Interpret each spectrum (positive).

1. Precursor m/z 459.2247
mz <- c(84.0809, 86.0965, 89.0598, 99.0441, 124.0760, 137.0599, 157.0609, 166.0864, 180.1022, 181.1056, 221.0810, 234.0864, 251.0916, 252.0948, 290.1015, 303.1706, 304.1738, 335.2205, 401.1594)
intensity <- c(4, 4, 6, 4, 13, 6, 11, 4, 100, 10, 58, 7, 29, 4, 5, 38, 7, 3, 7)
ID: Best ion formula, uncertain: C22H35O10+. This spectrum alone may not be enough to confirm it. Some main peaks are unassigned, so the spectrum may be mixed. RT 3.1 min.

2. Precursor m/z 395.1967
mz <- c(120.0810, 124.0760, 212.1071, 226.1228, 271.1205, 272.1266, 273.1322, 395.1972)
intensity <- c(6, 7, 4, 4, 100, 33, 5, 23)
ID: Best ion formula, uncertain: C23H27N2O4+. Confidence 0.81. RT 3.0 min.
Assigned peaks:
395.1972 = precursor
271.1205 = C16H17NO3+•
226.1228 = C15H16NO+
124.0760 = C7H10NO+
120.0810 = C8H10N+

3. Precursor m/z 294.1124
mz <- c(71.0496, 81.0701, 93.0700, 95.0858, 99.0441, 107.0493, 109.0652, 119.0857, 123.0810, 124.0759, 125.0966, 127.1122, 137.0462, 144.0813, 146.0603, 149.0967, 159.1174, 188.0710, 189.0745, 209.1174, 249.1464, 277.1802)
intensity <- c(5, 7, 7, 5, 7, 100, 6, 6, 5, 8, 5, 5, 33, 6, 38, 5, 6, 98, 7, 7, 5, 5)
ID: Best ion formula, uncertain: C18H16NO3+. Confidence 0.57. RT 3.0 min.
Assigned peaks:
188.0710 = C11H10NO2+
146.0603 = C9H8NO+
144.0813 = C10H10N+
124.0759 = C7H10NO+
123.0810 = C8H11O+
119.0857 = C9H11+
109.0652 = C7H9O+
107.0493 = C7H7O+
99.0441 = C5H7O2+
93.0700 = C7H9+
81.0701 = C6H9+
71.0496 = C4H7O+

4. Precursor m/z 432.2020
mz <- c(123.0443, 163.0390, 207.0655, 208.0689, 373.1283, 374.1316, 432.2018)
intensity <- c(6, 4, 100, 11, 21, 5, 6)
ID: Best ion formula, uncertain: C23H30NO7+. Confidence 0.51. RT 2.7 min.
Assigned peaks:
432.2018 = precursor
373.1283 = C20H21O7+ (loss of C3H9N)
207.0655 = C11H11O4+
163.0390 = C9H7O3+
123.0443 = C7H7O2+

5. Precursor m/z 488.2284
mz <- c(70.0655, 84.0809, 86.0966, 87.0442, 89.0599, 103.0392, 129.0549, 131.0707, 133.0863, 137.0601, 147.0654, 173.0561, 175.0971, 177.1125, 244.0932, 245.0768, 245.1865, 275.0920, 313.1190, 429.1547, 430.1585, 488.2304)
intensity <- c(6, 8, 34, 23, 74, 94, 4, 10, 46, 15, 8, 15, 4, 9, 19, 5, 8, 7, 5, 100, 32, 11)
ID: Mass differences fit C3H9N to 429.1547. By mass alone: 173.0561 C6H9N2O4+, 137.0601 C8H9O2+, 133.0863 C6H13O3+, 131.0707 C6H11O3+, 103.0392 C4H7O3+, 89.0599 C4H9O2+, 87.0442 C4H7O2+, 86.0966 C5H12N+, 84.0809 C5H10N+, 70.0655 C4H8N+. RT 2.6 min.

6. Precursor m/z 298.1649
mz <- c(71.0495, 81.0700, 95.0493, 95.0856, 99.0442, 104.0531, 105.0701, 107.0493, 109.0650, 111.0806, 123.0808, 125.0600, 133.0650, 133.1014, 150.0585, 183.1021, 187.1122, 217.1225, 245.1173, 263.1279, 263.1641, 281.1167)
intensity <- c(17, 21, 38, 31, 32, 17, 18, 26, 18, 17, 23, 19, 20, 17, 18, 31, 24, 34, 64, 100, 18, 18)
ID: Best ion formula, uncertain: C15H24NO5+. Confidence 0.83. RT 3.1 min.
Assigned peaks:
263.1279 = C15H19O4+ (loss of H2O + NH3)
245.1173 = C15H17O3+ (loss of 2 H2O + NH3)
217.1225 = C14H17O2+ (loss of CH7NO3)
187.1122 = C13H15O+
183.1021 = C10H15O3+
133.1014 = C10H13+
133.0650 = C9H9O+
125.0600 = C7H9O2+
123.0808 = C8H11O+
111.0806 = C7H11O+
109.0650 = C7H9O+
107.0493 = C7H7O+
105.0701 = C8H9+
99.0442 = C5H7O2+
95.0856 = C7H11+
95.0493 = C6H7O+
81.0700 = C6H9+
71.0495 = C4H7O+

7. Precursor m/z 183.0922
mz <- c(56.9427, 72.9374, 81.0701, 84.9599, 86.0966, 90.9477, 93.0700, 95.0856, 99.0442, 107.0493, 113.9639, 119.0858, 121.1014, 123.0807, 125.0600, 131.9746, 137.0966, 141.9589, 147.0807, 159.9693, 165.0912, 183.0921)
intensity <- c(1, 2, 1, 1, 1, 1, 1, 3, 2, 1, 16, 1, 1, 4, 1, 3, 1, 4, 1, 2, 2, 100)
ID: By mass alone: 121.1014 C9H13+, 119.0858 C9H11+, 95.0856 C7H11+, 81.0701 C6H9+. RT 2.6 min.

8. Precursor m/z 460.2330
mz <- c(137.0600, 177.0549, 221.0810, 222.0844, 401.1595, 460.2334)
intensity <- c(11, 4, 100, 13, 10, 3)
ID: Best ion formula, uncertain: C25H34NO7+. Confidence 0.66. RT 3.0 min.
Assigned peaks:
460.2334 = precursor
401.1595 = C22H25O7+ (loss of C3H9N)
221.0810 = C12H13O4+
137.0600 = C8H9O2+
Structure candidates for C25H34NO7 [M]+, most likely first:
COc1cc(CC(CO)Oc2ccc(C=CC(=O)OCC[N+](C)(C)C)cc2OC)ccc1O (in silico) (11%)
other (89%)

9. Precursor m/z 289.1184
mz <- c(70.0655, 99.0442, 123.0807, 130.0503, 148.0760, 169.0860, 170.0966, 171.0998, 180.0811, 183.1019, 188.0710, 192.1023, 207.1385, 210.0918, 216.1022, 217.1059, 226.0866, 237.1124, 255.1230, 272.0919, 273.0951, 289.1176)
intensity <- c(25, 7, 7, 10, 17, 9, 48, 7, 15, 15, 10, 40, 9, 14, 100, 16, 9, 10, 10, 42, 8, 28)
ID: C15H17N2O4+; most likely C15H16N2O4 as [M+H]+. No structure assigned. A better scan would help confirm this. Confidence 0.89. RT 2.4 min.
Assigned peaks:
289.1176 = precursor
272.0919 = C15H14NO4+ (loss of NH3)
226.0866 = C14H12NO2+ (loss of CH5NO2)
216.1022 = C13H14NO2+ (loss of C2H3NO2)
210.0918 = C14H12NO+ (loss of CH5NO3)
192.1023 = C11H14NO2+ (loss of C4H3NO2)
188.0710 = C11H10NO2+
180.0811 = C13H10N+
170.0966 = C12H12N+
169.0860 = C9H13O3+
148.0760 = C9H10NO+
130.0503 = C5H8NO3+
123.0807 = C8H11O+
99.0442 = C5H7O2+
70.0655 = C4H8N+
Structure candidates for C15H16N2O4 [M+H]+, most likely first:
O=C(O)CCC1NC(C(=O)O)Cc2c1[nH]c1ccccc21 (31%)
other (69%)

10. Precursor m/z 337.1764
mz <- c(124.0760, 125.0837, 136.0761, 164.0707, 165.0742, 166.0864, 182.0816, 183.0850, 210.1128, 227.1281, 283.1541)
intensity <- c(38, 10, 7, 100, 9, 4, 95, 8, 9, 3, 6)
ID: Best ion formula, uncertain: C17H25N2O5+. A better scan would help confirm this. Confidence 0.73. RT 3.1 min.
Assigned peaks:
283.1541 = C15H23O5+ (loss of C2H2N2)
210.1128 = C11H16NO3+
182.0816 = C9H12NO3+
164.0707 = C9H10NO2+
136.0761 = C8H10NO+
124.0760 = C7H10NO+

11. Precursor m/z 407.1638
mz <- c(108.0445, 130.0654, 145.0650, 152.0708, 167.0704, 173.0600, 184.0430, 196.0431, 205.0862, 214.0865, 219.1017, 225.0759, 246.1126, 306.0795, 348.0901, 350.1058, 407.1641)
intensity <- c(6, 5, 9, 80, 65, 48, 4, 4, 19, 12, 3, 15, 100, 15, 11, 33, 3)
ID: Best ion formula, uncertain: C20H27N2O5S+. Confidence 0.62. RT 2.9 min.
Assigned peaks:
407.1641 = precursor
350.1058 = C17H20NO5S+ (loss of C3H7N)
348.0901 = C17H18NO5S+ (loss of C3H9N)
306.0795 = C15H16NO4S+
246.1126 = C14H16NO3+
225.0759 = C11H13O5+
214.0865 = C13H12NO2+
205.0862 = C12H13O3+
196.0431 = C9H10NO2S+
173.0600 = C11H9O2+
167.0704 = C9H11O3+
152.0708 = C8H10NO2+
145.0650 = C10H9O+
130.0654 = C9H8N+
108.0445 = C6H6NO+

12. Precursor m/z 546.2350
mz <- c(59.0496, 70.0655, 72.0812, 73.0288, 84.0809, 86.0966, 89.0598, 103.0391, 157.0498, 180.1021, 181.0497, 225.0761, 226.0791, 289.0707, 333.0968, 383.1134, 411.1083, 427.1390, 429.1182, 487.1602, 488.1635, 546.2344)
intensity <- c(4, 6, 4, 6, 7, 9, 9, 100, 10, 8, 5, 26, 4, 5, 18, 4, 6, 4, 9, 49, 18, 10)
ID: By mass alone: 157.0498 C7H9O4+, 103.0391 C4H7O3+, 89.0598 C4H9O2+, 86.0966 C5H12N+, 84.0809 C5H10N+, 73.0288 C3H5O2+, 70.0655 C4H8N+. Tentative formulas, best first: C28H36NO10+ 0.34. RT 2.9 min.

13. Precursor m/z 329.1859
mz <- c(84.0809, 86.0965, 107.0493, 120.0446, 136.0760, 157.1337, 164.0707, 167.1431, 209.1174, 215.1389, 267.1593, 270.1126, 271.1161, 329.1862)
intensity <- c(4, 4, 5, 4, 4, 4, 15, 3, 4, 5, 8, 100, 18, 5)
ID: Mass differences fit C3H9N to 270.1126. By mass alone: 107.0493 C7H7O+. Tentative formulas, best first: C19H25N2O3+ 0.48. RT 3.0 min.

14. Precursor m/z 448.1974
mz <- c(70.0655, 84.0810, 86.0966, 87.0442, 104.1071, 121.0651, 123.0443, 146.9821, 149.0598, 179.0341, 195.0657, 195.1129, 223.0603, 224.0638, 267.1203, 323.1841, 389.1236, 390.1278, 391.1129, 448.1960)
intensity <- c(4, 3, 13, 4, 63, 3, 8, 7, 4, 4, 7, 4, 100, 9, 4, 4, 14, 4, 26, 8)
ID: Best ion formula, uncertain: C23H30NO8+. Confidence 0.57. RT 2.6 min.
Assigned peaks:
448.1960 = precursor
389.1236 = C20H21O8+ (loss of C3H9N)
223.0603 = C11H11O5+
195.0657 = C10H11O4+
179.0341 = C9H7O4+
149.0598 = C9H9O2+
123.0443 = C7H7O2+
104.1071 = C5H14NO+
86.0966 = C5H12N+

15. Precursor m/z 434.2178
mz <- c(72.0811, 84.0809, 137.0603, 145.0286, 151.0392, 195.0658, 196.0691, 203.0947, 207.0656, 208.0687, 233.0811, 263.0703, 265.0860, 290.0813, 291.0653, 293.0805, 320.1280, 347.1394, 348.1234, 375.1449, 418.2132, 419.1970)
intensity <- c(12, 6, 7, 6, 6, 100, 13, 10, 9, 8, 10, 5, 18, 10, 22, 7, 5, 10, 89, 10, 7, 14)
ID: Best ion formula, uncertain: C23H32NO7+. RT 2.8 min.

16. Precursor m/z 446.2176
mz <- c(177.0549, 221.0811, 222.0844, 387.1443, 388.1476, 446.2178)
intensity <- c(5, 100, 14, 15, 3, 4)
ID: Best ion formula, uncertain: C24H32NO7+. Confidence 0.60. RT 2.8 min.
Assigned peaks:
446.2178 = precursor
387.1443 = C21H23O7+ (loss of C3H9N)
221.0811 = C12H13O4+
177.0549 = C10H9O3+

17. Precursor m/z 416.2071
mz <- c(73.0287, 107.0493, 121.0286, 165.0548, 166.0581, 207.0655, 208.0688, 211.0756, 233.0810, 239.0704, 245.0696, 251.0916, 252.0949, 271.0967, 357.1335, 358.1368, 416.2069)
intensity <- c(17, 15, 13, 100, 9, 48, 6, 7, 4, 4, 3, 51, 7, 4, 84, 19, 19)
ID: Best ion formula, uncertain: C23H30NO6+. Confidence 0.55. RT 3.1 min.
Assigned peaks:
416.2069 = precursor
357.1335 = C20H21O6+ (loss of C3H9N)
271.0967 = C16H15O4+
251.0916 = C13H15O5+
239.0704 = C15H11O3+
233.0810 = C13H13O4+
211.0756 = C14H11O2+
207.0655 = C11H11O4+
165.0548 = C9H9O3+
121.0286 = C7H5O2+
107.0493 = C7H7O+
73.0287 = C3H5O2+

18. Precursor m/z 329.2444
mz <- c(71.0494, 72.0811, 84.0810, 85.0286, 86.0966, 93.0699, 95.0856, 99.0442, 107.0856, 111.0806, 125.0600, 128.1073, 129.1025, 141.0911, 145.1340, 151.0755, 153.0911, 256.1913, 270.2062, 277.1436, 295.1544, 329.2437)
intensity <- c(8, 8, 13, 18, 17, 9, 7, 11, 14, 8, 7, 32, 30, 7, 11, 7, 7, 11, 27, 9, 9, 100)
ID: By mass alone: 145.1340 C7H17N2O+, 141.0911 C8H13O2+, 129.1025 C6H13N2O+, 128.1073 C7H14NO+, 125.0600 C7H9O2+, 111.0806 C7H11O+, 107.0856 C8H11+, 99.0442 C5H7O2+, 95.0856 C7H11+, 93.0699 C7H9+, 86.0966 C5H12N+, 85.0286 C4H5O2+, 84.0810 C5H10N+, 72.0811 C4H10N+, 71.0494 C4H7O+. Tentative formulas, best first: C17H33N2O4+ 0.37. RT 2.6 min.

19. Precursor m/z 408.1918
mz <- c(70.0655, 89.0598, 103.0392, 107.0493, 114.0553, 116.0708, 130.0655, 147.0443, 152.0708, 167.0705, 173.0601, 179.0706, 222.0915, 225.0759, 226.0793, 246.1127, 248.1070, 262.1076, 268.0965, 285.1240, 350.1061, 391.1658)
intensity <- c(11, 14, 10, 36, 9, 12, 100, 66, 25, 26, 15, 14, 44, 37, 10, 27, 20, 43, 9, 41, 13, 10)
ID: Best ion formula, uncertain: C23H26N3O4+. Confidence 0.59. RT 3.0 min.
Assigned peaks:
391.1658 = C23H23N2O4+ (loss of NH3)
285.1240 = C16H17N2O3+
268.0965 = C16H14NO3+
262.1076 = C14H16NO4+
248.1070 = C17H14NO+
246.1127 = C14H16NO3+
222.0915 = C15H12NO+
179.0706 = C10H11O3+
173.0601 = C11H9O2+
167.0705 = C9H11O3+
152.0708 = C8H10NO2+
147.0443 = C9H7O2+
130.0655 = C9H8N+
116.0708 = C5H10NO2+
114.0553 = C5H8NO2+
107.0493 = C7H7O+
103.0392 = C4H7O3+
70.0655 = C4H8N+

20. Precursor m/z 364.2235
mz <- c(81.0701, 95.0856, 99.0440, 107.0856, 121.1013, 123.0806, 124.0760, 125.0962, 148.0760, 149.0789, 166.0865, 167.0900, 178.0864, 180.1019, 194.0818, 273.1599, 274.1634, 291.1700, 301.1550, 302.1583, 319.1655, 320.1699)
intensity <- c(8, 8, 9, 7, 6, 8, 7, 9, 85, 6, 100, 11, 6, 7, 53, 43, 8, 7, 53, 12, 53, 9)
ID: Mass differences fit C2H7N to 319.1655, C3H9NO2 to 273.1599. Tentative formulas, best first: C19H30N3O4+ 0.71. Top candidate: [M+H]+ of C19H29N3O4. Under C19H30N3O4+: fragments: 319.1655 C17H23N2O4+, 301.1550 C17H21N2O3+, 291.1700 C16H23N2O3+, 273.1599 C16H21N2O2+, 194.0818 C10H12NO3+, 180.1019 C10H14NO2+, 178.0864 C10H12NO2+, 166.0865 C9H12NO2+, 148.0760 C9H10NO+, 125.0962 C8H13O+, 124.0760 C7H10NO+, 123.0806 C8H11O+, 121.1013 C9H13+, 107.0856 C8H11+, 99.0440 C5H7O2+, 95.0856 C7H11+, 81.0701 C6H9+. RT 3.3 min.

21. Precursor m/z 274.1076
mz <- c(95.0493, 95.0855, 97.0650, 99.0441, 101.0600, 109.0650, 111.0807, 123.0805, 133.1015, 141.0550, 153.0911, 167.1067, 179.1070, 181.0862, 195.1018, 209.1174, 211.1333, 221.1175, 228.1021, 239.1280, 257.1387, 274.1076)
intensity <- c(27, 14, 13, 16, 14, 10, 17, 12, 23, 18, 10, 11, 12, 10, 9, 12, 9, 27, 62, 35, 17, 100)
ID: Best ion formula, uncertain: C15H16NO4+. Confidence 0.82. RT 2.6 min.
Assigned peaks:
274.1076 = precursor
228.1021 = C14H14NO2+ (loss of CH2O2)
181.0862 = C10H13O3+ (loss of C5H3NO)
153.0911 = C9H13O2+
141.0550 = C7H9O3+
133.1015 = C10H13+
123.0805 = C8H11O+
111.0807 = C7H11O+
109.0650 = C7H9O+
101.0600 = C5H9O2+
99.0441 = C5H7O2+
97.0650 = C6H9O+
95.0855 = C7H11+
95.0493 = C6H7O+

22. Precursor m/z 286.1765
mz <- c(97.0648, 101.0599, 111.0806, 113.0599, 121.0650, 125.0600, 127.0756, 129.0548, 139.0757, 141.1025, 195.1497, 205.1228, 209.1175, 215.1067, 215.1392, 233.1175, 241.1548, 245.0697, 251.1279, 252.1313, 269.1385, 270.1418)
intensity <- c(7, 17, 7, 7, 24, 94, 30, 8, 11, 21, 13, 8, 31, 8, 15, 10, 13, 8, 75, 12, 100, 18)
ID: Best ion formula, uncertain: C13H24N3O4+. This spectrum alone may not be enough to confirm it. Confidence 0.71. RT 3.1 min.
Assigned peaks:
241.1548 = C12H21N2O3+ (loss of CH3NO)
215.1392 = C10H19N2O3+ (loss of C3H5NO)
209.1175 = C12H17O3+ (loss of CH7N3O)
195.1497 = C11H19N2O+ (loss of C2H5NO3)
141.1025 = C7H13N2O+
139.0757 = C8H11O2+
129.0548 = C6H9O3+
127.0756 = C7H11O2+
125.0600 = C7H9O2+
121.0650 = C8H9O+
113.0599 = C6H9O2+
111.0806 = C7H11O+
101.0599 = C5H9O2+
97.0648 = C6H9O+

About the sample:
Species: Homo sapiens
Instrument: Q Exactive
Study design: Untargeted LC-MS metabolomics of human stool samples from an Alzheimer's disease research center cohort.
Material: stool
Dataset: U19 Stanford ADRC Samples
